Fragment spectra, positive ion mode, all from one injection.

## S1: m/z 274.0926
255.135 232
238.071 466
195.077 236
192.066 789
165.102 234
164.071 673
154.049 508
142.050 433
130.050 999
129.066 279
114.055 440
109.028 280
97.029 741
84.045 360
Likely formula C11H15NO7 ([M+H]+, ion C11H16NO7+). (p = 0.71). It comes off at 0.3 min.
Fragment ions: 84.045 = C4H6NO+; 97.029 = C5H5O2+; 109.028 = C6H5O2+; 114.055 = C5H8NO2+; 130.050 = C5H8NO3+; 142.050 = C6H8NO3+; 154.049 = C7H8NO3+; 164.071 = C9H10NO2+; 192.066 = C10H10NO3+; 238.071 = C11H12NO5+
Chance of each structure for C11H17NO8 [M+H-H2O]+: O=C(O)C1CCC(=O)N1CC1(O)OCC(O)C(O)C1O: 0.08; N-Fructosyl pyroglutamate, O=C(O)C1CCC(=O)N1CC1(O)OC(CO)C(O)C1O: 0.07; none of these: 0.85

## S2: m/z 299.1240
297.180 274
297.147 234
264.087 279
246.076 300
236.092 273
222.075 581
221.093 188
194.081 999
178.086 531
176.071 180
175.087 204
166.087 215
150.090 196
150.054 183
Ion formula probably C13H19N2O6+. (p = 0.81). It comes off at 0.4 min.
Fragment ions: 150.054 = C8H8NO2+; 150.090 = C9H12NO+; 166.087 = C9H12NO2+; 175.087 = C10H11N2O+; 176.071 = C10H10NO2+; 178.086 = C10H12NO2+; 194.081 = C10H12NO3+; 221.093 = C11H13N2O3+; 222.075 = C11H12NO4+; 236.092 = C12H14NO4+; 246.076 = C13H12NO4+; 264.087 = C13H14NO5+

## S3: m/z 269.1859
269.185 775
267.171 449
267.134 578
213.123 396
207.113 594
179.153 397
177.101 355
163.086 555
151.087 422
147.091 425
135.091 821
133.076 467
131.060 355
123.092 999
Neutral losses: C4H8 to 213.123. By mass alone: 135.091 C8H11N2+, 123.092 C7H11N2+. Ranked ion formulas (unconfirmed): C14H25N2O3+ (67% of fragment height). It comes off at 0.5 min.

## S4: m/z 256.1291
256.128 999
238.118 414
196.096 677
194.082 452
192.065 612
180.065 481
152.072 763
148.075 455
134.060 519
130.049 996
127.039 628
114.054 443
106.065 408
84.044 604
Neutral losses: H2O to 238.118. By mass alone: 130.049 C5H8NO3+, 127.039 C6H7O3+, 114.054 C5H8NO2+, 106.065 C7H8N+, 84.044 C4H6NO+. Commonly read as 84.044 (glutamate or glutamine fragment), though other structures fit. It comes off at 0.5 min.

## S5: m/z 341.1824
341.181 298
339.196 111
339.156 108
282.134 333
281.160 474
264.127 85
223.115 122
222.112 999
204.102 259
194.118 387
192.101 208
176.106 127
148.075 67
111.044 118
Neutral losses: C2H4O2 to 281.160. Ranked ion formulas (unconfirmed): C15H25N4O5+ (82% of fragment height). Top candidate: [M+H]+ of C15H24N4O5. If C15H25N4O5+: main product ions: 282.134 C14H20NO5+, 281.160 C13H21N4O3+, 222.112 C12H16NO3+, 204.102 C12H14NO2+, 194.118 C11H16NO2+, 192.101 C11H14NO2+, 176.106 C11H14NO+, 148.075 C9H10NO+, 111.044 C6H7O2+. It comes off at 0.6 min.

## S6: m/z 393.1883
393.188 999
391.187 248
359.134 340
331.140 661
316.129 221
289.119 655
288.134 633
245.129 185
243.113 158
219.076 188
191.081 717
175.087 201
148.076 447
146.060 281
Unknown. It comes off at 0.7 min.

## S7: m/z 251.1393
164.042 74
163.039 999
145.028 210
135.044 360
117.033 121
Likely Caffeoyl putrescin, NCCCCNC(=O)C=Cc1ccc(O)c(O)c1 (C13H18N2O3, [M+H]+). Class: Cinnamic acids and derivatives. (p = 0.88). It comes off at 0.7 min.
Fragment ions: 117.033 = C8H5O+; 135.044 = C8H7O2+ (*C=Cc1ccc(O)c(O)c1); 163.039 = C9H7O3+ caffeoyl acylium
Chance of each structure for C13H18N2O3 [M+H]+: Caffeoyl putrescin, NCCCCNC(=O)C=Cc1ccc(O)c(O)c1: 0.88; none of these: 0.12

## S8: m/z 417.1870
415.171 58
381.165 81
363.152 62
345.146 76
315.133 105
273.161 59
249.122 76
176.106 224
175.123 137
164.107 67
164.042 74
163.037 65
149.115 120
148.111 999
By mass alone: 148.111 C10H14N+. It comes off at 0.8 min.

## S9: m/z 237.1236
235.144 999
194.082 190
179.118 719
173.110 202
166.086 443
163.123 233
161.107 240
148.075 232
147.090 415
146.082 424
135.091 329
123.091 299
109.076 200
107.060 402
Ion formula probably C12H17N2O3+. (p = 0.65). It comes off at 0.8 min.
Fragment ions: 107.060 = C6H7N2+; 109.076 = C6H9N2+; 123.091 = C7H11N2+; 135.091 = C8H11N2+; 148.075 = C9H10NO+; 161.107 = C10H13N2+; 163.123 = C10H15N2+; 166.086 = C9H12NO2+; 179.118 = C10H15N2O+; 194.082 = C10H12NO3+

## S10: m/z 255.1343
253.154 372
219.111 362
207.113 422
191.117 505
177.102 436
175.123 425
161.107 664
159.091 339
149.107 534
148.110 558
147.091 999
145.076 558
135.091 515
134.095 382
Likely formula C12H18N2O4 ([M+H]+, ion C12H19N2O4+). (p = 0.76). It comes off at 0.8 min.
Fragment ions: 135.091 = C8H11N2+; 145.076 = C9H9N2+; 147.091 = C9H11N2+; 149.107 = C9H13N2+; 159.091 = C10H11N2+; 161.107 = C10H13N2+; 175.123 = C11H15N2+; 177.102 = C10H13N2O+; 191.117 = C11H15N2O+; 207.113 = C11H15N2O2+

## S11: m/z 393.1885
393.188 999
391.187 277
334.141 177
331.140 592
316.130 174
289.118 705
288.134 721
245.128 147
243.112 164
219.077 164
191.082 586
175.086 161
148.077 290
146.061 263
Unassigned. It comes off at 0.8 min.

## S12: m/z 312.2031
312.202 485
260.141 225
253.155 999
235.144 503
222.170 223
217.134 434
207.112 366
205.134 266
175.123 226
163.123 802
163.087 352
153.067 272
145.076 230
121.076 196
Ranked ion formulas (unconfirmed): C14H26N5O3+ (74% of fragment height). Top candidate: [M+H]+ of C14H25N5O3. If C14H26N5O3+: fragment formulas: 253.155 C13H21N2O3+, 235.144 C13H19N2O2+, 222.170 C11H20N5+, 217.134 C13H17N2O+, 207.112 C11H15N2O2+, 175.123 C11H15N2+, 163.123 C10H15N2+, 163.087 C9H11N2O+, 145.076 C9H9N2+, 121.076 C7H9N2+. It comes off at 0.8 min.

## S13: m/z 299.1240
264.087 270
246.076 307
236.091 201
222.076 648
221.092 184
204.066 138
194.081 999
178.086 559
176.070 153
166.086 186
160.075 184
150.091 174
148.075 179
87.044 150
Ion formula probably C13H19N2O6+. (p = 0.81). It comes off at 0.8 min.
Fragment ions: 87.044 = C4H7O2+; 148.075 = C9H10NO+; 150.091 = C9H12NO+; 160.075 = C10H10NO+; 166.086 = C9H12NO2+; 176.070 = C10H10NO2+; 178.086 = C10H12NO2+; 194.081 = C10H12NO3+; 204.066 = C11H10NO3+; 221.092 = C11H13N2O3+; 222.076 = C11H12NO4+; 236.091 = C12H14NO4+; 246.076 = C13H12NO4+; 264.087 = C13H14NO5+

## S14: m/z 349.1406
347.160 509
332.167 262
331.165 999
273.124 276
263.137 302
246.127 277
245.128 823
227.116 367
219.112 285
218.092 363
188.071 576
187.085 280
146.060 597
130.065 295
Ion formula probably C17H21N2O6+. (p = 0.57). It comes off at 0.9 min.
Fragment ions: 130.065 = C9H8N+; 146.060 = C9H8NO+; 187.085 = C11H11N2O+; 188.071 = C11H10NO2+; 219.112 = C12H15N2O2+; 227.116 = C14H15N2O+; 245.128 = C14H17N2O2+; 263.137 = C14H19N2O3+; 273.124 = C15H17N2O3+

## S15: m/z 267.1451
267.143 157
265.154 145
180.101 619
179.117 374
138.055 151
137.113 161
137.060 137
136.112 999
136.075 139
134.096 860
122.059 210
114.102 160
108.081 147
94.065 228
Likely formula C12H18N4O3 ([M+H]+, ion C12H19N4O3+). A better scan would help confirm this. (p = 0.71). It comes off at 0.9 min.
Fragment ions: 94.065 = C6H8N+; 108.081 = C7H10N+; 114.102 = C5H12N3+; 122.059 = C7H8NO+; 134.096 = C9H12N+; 136.075 = C8H10NO+; 136.112 = C9H14N+; 138.055 = C7H8NO2+; 179.117 = C10H15N2O+; 180.101 = C10H14NO2+; 267.143 = precursor

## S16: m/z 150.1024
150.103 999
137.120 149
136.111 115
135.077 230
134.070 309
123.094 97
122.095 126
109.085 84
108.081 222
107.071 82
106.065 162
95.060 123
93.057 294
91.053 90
Ion formula probably C8H12N3+. The call may need more than this one scan. (p = 0.82). It comes off at 1.2 min.
Fragment ions: 93.057 = C6H7N+•; 95.060 = C5H7N2+; 106.065 = C7H8N+; 108.081 = C7H10N+; 134.070 = C7H8N3+; 150.103 = precursor

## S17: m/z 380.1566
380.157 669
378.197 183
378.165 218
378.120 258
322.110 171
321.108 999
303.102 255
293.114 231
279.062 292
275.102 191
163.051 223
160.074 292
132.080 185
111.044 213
Likely formula C16H21N5O6 ([M+H]+, ion C16H22N5O6+). (p = 0.76). It comes off at 1.2 min.
Fragment ions: 111.044 = C6H7O2+; 132.080 = C9H10N+; 160.074 = C8H8N4+•; 163.051 = C8H7N2O2+; 275.102 = C14H15N2O4+; 279.062 = C15H9N3O3+•; 293.114 = C14H17N2O5+; 321.108 = C15H17N2O6+; 380.157 = precursor

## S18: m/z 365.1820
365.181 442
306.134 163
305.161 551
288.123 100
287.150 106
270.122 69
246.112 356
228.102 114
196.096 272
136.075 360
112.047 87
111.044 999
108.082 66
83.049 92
Ion formula probably C17H25N4O5+. (p = 0.56). It comes off at 1.3 min.
Fragment ions: 83.049 = C5H7O+; 111.044 = C6H7O2+; 136.075 = C8H10NO+; 196.096 = C10H14NO3+; 228.102 = C14H14NO2+; 246.112 = C14H16NO3+; 270.122 = C15H16N3O2+; 287.150 = C15H19N4O2+; 288.123 = C16H18NO4+; 305.161 = C15H21N4O3+; 306.134 = C16H20NO5+; 365.181 = precursor

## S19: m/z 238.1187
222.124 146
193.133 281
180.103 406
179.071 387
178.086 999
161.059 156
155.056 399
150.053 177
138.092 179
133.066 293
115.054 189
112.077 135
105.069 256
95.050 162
Ion formula probably C11H16N3O3+. Another ion of the same compound would help confirm this. (p = 0.77). It comes off at 1.3 min.
Fragment ions: 95.050 = C6H7O+; 105.069 = C8H9+; 115.054 = C9H7+; 138.092 = C8H12NO+; 161.059 = C10H9O2+; 178.086 = C10H12NO2+; 179.071 = C10H11O3+

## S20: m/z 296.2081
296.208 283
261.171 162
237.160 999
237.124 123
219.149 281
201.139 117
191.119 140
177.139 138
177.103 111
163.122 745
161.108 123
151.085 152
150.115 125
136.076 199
Neutral losses: H2O + NH3 to 261.171. By mass alone: 163.122 C10H15N2+. Ranked ion formulas (unconfirmed): C14H26N5O2+ (69% of fragment height). It comes off at 1.3 min.

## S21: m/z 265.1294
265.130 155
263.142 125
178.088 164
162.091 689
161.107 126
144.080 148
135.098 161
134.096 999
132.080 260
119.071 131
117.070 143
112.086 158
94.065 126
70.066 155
Neutral losses: C6H10O4 to 119.071. By mass alone: 161.107 C10H13N2+, 144.080 C10H10N+, 134.096 C9H12N+, 132.080 C9H10N+, 119.071 C5H11O3+, 117.070 C9H9+, 112.086 C5H10N3+, 94.065 C6H8N+, 70.066 C4H8N+. Commonly read as 70.066 (proline immonium), though other structures fit. Ranked ion formulas (unconfirmed): C12H17N4O3+ (67% of fragment height). It comes off at 1.4 min.

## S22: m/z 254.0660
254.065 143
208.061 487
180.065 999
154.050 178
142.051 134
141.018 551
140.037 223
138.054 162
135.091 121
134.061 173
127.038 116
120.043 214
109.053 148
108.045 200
Likely formula C11H11NO6 ([M+H]+, ion C11H12NO6+). Class: Carboxylic acids and derivatives. (p = 0.73). It comes off at 1.4 min.
Fragment ions: 108.045 = C6H6NO+; 109.053 = C6H7NO+•; 127.038 = C6H7O3+; 134.061 = C8H8NO+; 138.054 = C7H8NO2+; 141.018 = C6H5O4+; 154.050 = C7H8NO3+; 180.065 = C9H10NO3+; 208.061 = C10H10NO4+; 254.065 = precursor

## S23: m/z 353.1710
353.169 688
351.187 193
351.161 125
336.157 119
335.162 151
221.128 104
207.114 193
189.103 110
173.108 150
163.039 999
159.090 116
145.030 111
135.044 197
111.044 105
Ion formula probably C17H25N2O6+. (p = 0.57). It comes off at 1.4 min.
Fragment ions: 111.044 = C6H7O2+; 135.044 = C8H7O2+; 163.039 = C9H7O3+; 189.103 = C11H13N2O+; 221.128 = C12H17N2O2+; 353.169 = precursor

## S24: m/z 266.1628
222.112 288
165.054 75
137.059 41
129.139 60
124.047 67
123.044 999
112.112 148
By mass alone: 129.139 C7H17N2+, 112.112 C7H14N+. It comes off at 1.5 min.

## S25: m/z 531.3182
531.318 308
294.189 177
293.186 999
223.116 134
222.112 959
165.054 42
Likely Kukoamine A, O=C(CCc1ccc(O)c(O)c1)NCCCNCCCCNCCCNC(=O)CCc1ccc(O)c(O)c1 (C28H42N4O6, [M+H]+). Class: Phenols. (p = 0.80). It comes off at 1.5 min.
Fragment ions: 165.054 = C9H9O3+ (*C(=O)CCc1ccc(O)c(O)c1); 222.112 = C12H16NO3+ (*CCCNC(=O)CCc1ccc(O)c(O)c1); 293.186 = C16H25N2O3+ (*CCCCNCCCNC(=O)CCc1ccc(O)c(O)c1); 531.318 = precursor
Chance of each structure for C28H42N4O6 [M+H]+: Kukoamine A, O=C(CCc1ccc(O)c(O)c1)NCCCNCCCCNCCCNC(=O)CCc1ccc(O)c(O)c1: 0.80; Kukoamine B, NCCCN(CCCCNCCCNC(=O)CCc1ccc(O)c(O)c1)C(=O)CCc1ccc(O)c(O)c1: 0.14; none of these: 0.06

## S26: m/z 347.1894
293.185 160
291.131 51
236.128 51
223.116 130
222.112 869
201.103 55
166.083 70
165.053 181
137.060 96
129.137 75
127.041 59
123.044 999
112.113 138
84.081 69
By mass alone: 123.044 C7H7O2+, 112.113 C7H14N+, 84.081 C5H10N+. It comes off at 1.5 min.

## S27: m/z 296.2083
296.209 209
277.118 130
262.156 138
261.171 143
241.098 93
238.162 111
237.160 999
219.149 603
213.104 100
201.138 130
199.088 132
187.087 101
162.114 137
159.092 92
Ion formula probably C14H26N5O2+. (p = 0.51). It comes off at 1.5 min.
Fragment ions: 159.092 = C10H11N2+; 162.114 = C10H14N2+•; 201.138 = C13H17N2+; 219.149 = C13H19N2O+; 237.160 = C13H21N2O2+; 261.171 = C14H21N4O+; 296.209 = precursor

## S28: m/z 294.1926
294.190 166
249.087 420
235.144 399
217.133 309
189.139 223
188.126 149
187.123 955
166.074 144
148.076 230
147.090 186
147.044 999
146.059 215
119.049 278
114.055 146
Not annotated. It comes off at 1.6 min.

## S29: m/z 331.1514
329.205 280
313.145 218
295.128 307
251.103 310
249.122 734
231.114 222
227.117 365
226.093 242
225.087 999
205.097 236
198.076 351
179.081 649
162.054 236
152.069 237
Likely calcium adduct ion: CaC11H28N2O5Na+. (p = 0.52). It comes off at 1.6 min.

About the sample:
Source: Solanum tuberosum
Mass spectrometer: maXis
Preparation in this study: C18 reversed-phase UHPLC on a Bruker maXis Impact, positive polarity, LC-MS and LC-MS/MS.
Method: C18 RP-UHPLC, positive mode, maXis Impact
Title: Food potato 2018
